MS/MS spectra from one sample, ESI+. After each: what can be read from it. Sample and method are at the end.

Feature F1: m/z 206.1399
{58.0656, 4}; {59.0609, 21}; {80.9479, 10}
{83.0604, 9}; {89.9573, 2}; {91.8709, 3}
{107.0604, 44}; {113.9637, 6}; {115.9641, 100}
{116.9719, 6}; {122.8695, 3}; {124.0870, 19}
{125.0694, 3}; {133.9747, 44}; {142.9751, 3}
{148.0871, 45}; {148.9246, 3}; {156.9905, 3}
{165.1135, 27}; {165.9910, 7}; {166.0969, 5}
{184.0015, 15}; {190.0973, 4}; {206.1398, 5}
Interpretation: The ion is C10H16N5+. Much of the strong signal is not assigned to this ion. RT 712 s.

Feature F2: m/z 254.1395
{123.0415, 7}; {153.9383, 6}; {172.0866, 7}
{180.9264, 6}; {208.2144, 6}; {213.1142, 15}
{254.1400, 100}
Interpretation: Tentative composition C14H16N5+. This scan alone may not settle the call. RT 713 s.

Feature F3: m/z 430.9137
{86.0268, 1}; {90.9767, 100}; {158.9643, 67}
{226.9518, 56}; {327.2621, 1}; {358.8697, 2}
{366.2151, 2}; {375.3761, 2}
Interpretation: Reads as salt cluster ion (C6H6O12Na7+). Estimated probability 0.84. RT 708 s.

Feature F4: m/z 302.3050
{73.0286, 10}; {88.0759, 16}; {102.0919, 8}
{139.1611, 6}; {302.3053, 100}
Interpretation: The ion is C18H40NO2+. Estimated probability 0.92. RT 713 s.
Peak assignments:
  302.3053: precursor
  102.0919: C5H12NO+
  88.0759: C4H10NO+
  73.0286: C3H5O2+
Ranked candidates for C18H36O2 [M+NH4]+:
  30% stearic acid, CCCCCCCCCCCCCCCCCC(=O)O
  70% something else

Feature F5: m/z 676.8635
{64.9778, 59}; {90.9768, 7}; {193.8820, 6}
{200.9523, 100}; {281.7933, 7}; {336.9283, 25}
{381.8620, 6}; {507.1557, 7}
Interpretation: Reads as inorganic or metal-containing ion. Estimated probability 0.80. RT 712 s.

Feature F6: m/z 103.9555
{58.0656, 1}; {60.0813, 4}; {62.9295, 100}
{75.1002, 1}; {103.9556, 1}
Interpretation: Reads as inorganic or metal-containing ion. This scan alone may not settle the call. Estimated probability 0.78. RT 709 s.

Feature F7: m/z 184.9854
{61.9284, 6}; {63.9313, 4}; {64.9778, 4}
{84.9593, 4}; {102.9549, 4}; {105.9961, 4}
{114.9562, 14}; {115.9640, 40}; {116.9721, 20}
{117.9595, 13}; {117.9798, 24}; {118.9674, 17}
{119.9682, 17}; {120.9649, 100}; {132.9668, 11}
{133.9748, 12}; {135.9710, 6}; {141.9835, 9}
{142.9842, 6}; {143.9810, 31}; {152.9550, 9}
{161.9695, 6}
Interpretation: Reads as inorganic or metal-containing ion. Estimated probability 0.80. RT 714 s.

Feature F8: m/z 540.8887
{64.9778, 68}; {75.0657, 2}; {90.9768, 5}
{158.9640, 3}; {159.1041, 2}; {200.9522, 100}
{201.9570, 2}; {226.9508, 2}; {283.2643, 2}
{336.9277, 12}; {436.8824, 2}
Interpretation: Reads as inorganic or metal-containing ion. Estimated probability 0.80. RT 711 s.

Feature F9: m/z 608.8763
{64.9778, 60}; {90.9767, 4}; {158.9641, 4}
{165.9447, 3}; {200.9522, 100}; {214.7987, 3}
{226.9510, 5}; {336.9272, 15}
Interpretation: Reads as inorganic or metal-containing ion. Estimated probability 0.80. RT 709 s.

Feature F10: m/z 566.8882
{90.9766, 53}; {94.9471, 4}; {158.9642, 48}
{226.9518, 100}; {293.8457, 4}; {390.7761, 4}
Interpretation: Reads as inorganic or metal-containing ion. Estimated probability 0.80. RT 711 s.

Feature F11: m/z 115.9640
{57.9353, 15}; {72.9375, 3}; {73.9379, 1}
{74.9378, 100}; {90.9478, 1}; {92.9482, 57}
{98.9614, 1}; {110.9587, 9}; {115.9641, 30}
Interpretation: Reads as inorganic or metal-containing ion. Estimated probability 0.80. RT 713 s.

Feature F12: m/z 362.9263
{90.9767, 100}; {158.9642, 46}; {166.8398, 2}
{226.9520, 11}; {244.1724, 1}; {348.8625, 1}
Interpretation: Reads as salt cluster ion (C5H5O10Na6+). Estimated probability 0.94. RT 708 s.

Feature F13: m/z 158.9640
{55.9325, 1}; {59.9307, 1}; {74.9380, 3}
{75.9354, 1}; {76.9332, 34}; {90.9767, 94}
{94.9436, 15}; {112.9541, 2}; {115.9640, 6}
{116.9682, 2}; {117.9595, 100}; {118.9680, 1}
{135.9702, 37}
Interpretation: Reads as inorganic or metal-containing ion. Estimated probability 0.80. RT 713 s.

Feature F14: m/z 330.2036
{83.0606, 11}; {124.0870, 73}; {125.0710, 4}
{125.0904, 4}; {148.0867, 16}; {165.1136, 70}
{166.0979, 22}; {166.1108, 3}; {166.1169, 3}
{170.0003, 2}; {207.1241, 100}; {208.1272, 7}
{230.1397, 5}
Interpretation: Tentative composition C16H24N7O+. This ion alone may not settle the call. Estimated probability 0.59. RT 710 s.
Peak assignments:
  230.1397: C12H16N5+
  207.1241: C10H15N4O+
  166.0979: C8H12N3O+
  165.1136: C8H13N4+
  148.0867: C8H10N3+
  124.0870: C6H10N3+
  83.0606: C4H7N2+

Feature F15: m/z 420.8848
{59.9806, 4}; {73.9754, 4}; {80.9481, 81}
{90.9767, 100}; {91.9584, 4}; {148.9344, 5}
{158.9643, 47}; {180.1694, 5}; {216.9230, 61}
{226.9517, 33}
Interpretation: Reads as inorganic or metal-containing ion. Estimated probability 0.80. RT 710 s.

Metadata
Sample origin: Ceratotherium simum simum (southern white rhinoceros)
Instrument: Q Exactive
Preparation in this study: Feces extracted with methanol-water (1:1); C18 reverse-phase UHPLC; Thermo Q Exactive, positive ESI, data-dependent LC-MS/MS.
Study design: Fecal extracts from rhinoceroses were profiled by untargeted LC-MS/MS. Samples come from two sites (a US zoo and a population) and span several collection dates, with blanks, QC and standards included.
Run details: sex: female; extract: methanol-water (1:1); method: C18 reverse phase, positive ESI, Q Exactive; health: healthy; setting: zoo; material: feces; latitude and longitude as deposited: 32.88 N, 117.23 W
Project: SD Zoo - Rhino fecal samples 2019
